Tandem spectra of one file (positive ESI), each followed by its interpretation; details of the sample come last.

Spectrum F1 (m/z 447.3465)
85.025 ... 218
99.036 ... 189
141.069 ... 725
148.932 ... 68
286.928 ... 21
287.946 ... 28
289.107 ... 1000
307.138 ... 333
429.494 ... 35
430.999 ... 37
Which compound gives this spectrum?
Ion formula probably C28H47O4+. A better scan would help confirm this. Some main peaks are unassigned, so the spectrum may be mixed. RT = 4562 s

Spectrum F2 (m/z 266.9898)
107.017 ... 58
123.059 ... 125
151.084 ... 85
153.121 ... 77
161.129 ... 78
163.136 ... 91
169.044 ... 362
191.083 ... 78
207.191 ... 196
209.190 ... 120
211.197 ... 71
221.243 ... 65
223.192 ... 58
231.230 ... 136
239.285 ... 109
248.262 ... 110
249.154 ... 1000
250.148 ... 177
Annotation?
Reads as inorganic or metal-containing ion. A better scan would help confirm this. RT = 4504 s

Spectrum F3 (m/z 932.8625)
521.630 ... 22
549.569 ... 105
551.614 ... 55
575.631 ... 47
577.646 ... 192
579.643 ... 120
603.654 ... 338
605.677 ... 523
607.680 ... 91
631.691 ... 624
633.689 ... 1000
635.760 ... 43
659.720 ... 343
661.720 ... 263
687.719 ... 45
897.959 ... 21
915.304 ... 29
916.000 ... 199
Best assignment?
Ion formula C59H114NO6+; adduct and structure open. A better scan would help confirm this. RT = 4367 s

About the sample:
Organism or sample type: Homo sapiens
Mass spectrometer: LTQ Orbitrap Velos
This injection: time: 36 h; treatment: icMERS-CoV infection; material: primary lung fibroblasts; method: lipidomics LC-MS/MS, positive mode, HSS T3, LTQ Orbitrap Velos
Project: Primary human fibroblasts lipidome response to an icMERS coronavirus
